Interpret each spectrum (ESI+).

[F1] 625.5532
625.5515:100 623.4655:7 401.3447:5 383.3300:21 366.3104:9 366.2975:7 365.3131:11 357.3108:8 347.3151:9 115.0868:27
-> The ion is C37H73N2O5+. A better scan would help confirm this. Retention time: 776 s.

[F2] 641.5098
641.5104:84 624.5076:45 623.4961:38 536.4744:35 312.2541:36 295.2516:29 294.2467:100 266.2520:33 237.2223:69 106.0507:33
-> The ion is C36H69N2O7+. A better scan would help confirm this. Retention time: 777 s.

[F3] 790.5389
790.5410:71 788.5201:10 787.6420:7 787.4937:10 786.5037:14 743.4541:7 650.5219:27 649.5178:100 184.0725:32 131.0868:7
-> The ion is C45H77NO8P+. Retention time: 779 s.

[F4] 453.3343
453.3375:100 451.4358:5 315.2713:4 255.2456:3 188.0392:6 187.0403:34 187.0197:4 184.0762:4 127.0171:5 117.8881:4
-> Ion formula probably C30H45O3+. A better scan would help confirm this. Retention time: 776 s.
Fragment ions: 453.3375 C30H45O3+ precursor; 315.2713 C22H35O+; 187.0403 C11H7O3+

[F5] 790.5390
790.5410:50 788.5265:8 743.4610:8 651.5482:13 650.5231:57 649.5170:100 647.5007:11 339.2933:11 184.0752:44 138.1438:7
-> The ion is C45H77NO8P+. Retention time: 780 s.

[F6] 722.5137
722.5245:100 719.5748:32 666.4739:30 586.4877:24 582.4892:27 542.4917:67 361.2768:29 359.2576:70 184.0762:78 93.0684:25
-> Ion formula probably C41H73NO7P+. Retention time: 781 s.

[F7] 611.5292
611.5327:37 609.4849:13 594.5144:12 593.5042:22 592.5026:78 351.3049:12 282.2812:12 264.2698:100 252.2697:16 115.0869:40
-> By mass alone: 115.0869 C5H11N2O+. Retention time: 780 s.

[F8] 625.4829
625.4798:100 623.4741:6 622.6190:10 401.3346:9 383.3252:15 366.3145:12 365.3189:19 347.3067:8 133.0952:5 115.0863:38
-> Ion formula probably C38H66NaO5+. This ion alone may not settle the call. Retention time: 773 s.

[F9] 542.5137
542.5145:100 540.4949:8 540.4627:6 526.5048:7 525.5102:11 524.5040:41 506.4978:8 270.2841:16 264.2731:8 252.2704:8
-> C33H68NO4+; most likely C33H67NO4 as [M+H]+. No structure assigned. Retention time: 775 s.

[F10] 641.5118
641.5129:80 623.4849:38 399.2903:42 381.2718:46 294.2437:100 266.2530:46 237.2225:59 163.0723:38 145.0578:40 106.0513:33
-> C36H69N2O7+; most likely C36H68N2O7 as [M+H]+. No structure assigned. Retention time: 778 s.

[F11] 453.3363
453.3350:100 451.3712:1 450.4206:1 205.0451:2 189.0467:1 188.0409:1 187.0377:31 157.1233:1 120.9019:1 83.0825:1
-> Ion formula probably C30H45O3+. A better scan would help confirm this. Retention time: 774 s.

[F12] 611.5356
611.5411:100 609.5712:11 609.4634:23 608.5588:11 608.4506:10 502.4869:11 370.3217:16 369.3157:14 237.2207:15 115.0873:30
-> Tentatively NAOrn 15:0/16:0, CCCCCCCCCCCCCCC(=O)OC(CCCCCCCC)CCCCCCC(=O)NC(CCCN)C(=O)O or a related isomer (C36H70N2O5, [M+H]+). Retention time: 774 s.

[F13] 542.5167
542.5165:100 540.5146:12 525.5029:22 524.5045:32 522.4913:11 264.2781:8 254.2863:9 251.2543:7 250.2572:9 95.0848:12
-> Ion formula probably C33H68NO4+. Retention time: 776 s.

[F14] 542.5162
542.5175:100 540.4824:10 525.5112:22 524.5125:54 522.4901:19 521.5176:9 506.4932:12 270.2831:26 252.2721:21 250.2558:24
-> The ion is C33H68NO4+. Retention time: 777 s.

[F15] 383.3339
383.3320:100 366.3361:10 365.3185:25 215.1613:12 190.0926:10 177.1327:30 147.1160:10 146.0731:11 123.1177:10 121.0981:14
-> Ion formula probably C27H43O+. A better scan would help confirm this. Retention time: 775 s.

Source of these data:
Organism or sample type: Mus musculus
Acquired on: maXis
Sample: treatment: high-fat diet; strain: C57Bl/6; method: reverse phase C18, ESI positive, maXis Impact HD; time: 6 months; antibiotics: none; material: feces; extract: ethanol-water (9:1); health: NASH, obesity, CD8KO; genotype: Cd8a knockout
Dataset: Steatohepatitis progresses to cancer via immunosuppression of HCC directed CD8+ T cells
